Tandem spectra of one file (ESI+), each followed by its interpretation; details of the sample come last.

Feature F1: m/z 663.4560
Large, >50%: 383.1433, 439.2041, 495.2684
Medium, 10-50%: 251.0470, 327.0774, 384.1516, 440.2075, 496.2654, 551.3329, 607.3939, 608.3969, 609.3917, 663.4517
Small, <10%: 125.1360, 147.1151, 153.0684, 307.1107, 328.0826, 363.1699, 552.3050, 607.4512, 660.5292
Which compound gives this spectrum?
Likely Tris(2,4-di-tert-butylphenyl)phosphate, CC(C)(C)c1ccc(OP(=O)(Oc2ccc(C(C)(C)C)cc2C(C)(C)C)Oc2ccc(C(C)(C)C)cc2C(C)(C)C)c(C(C)(C)C)c1 (C42H63O4P, [M+H]+). Estimated probability 0.79. Elutes at 596 s.
Chance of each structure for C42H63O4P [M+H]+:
0.79 Tris(2,4-di-tert-butylphenyl)phosphate, CC(C)(C)c1ccc(OP(=O)(Oc2ccc(C(C)(C)C)cc2C(C)(C)C)Oc2ccc(C(C)(C)C)cc2C(C)(C)C)c(C(C)(C)C)c1
0.21 none of these
Assigned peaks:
m/z 251.0470 C12H12O4P+
m/z 327.0774 C18H16O4P+
m/z 363.1699 C20H28O4P+
m/z 439.2041 C26H32O4P+
m/z 495.2684 C30H40O4P+
m/z 607.3939 C38H56O4P+ loss of C4H8
m/z 608.3969 C38H57O4P+•
m/z 663.4517 C42H64O4P+ (precursor)

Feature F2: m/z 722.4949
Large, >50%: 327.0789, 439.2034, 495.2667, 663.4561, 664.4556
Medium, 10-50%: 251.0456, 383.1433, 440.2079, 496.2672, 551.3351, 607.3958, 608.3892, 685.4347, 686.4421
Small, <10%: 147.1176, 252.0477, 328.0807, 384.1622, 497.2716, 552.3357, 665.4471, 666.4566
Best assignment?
Best ion formula, uncertain: C44H69NO5P+. Estimated probability 0.58. Elutes at 594 s.
Assigned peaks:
m/z 147.1176 C11H15+
m/z 251.0456 C12H12O4P+
m/z 439.2034 C26H32O4P+
m/z 495.2667 C30H40O4P+
m/z 608.3892 C37H55NO4P+
m/z 663.4561 C42H64O4P+ loss of C2H5NO
m/z 686.4421 C44H63O4P+•

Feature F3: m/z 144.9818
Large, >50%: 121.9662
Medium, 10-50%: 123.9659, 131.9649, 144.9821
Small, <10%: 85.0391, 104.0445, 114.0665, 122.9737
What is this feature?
Likely inorganic or metal-containing ion. Estimated probability 0.80. Elutes at 599 s.

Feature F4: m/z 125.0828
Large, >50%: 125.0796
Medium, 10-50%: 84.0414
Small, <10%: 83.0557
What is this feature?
Best ion formula, uncertain: C5H9N4+. A better scan would help confirm this. Elutes at 599 s.

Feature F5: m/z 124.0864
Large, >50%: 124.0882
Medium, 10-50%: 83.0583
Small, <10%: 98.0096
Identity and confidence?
Best ion formula, uncertain: C6H10N3+. A better scan would help confirm this. Elutes at 588 s.

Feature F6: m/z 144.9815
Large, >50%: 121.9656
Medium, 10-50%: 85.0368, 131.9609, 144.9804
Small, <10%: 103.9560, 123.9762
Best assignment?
Likely inorganic or metal-containing ion. Estimated probability 0.80. Elutes at 600 s.

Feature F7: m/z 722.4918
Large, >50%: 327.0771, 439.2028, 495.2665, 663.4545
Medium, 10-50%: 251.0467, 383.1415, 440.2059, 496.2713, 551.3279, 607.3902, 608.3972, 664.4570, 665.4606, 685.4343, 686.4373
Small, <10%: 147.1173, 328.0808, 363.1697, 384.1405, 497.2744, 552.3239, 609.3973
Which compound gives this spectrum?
Best ion formula, uncertain: C44H69NO5P+. Estimated probability 0.58. Elutes at 595 s.
Assigned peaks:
m/z 147.1173 C11H15+
m/z 251.0467 C12H12O4P+
m/z 327.0771 C18H16O4P+
m/z 363.1697 C20H28O4P+
m/z 439.2028 C26H32O4P+
m/z 495.2665 C30H40O4P+
m/z 551.3279 C34H48O4P+
m/z 552.3239 C33H47NO4P+
m/z 607.3902 C38H56O4P+
m/z 663.4545 C42H64O4P+ loss of C2H5NO

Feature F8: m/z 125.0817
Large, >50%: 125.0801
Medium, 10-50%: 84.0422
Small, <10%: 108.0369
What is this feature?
Best ion formula, uncertain: C5H9N4+. A better scan would help confirm this. Estimated probability 0.84. Elutes at 597 s.
Chance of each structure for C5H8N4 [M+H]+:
0.09 4,6-dimethyl-1,3,5-triazin-2-amine, Cc1nc(C)nc(N)n1
0.04 5,6-dimethyl-1,2,4-triazin-3-amine, Cc1nnc(N)nc1C
0.87 none of these

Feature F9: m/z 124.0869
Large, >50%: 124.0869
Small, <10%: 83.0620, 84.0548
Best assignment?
Ion formula C6H10N3+; adduct and structure open. A better scan would help confirm this. Elutes at 586 s.
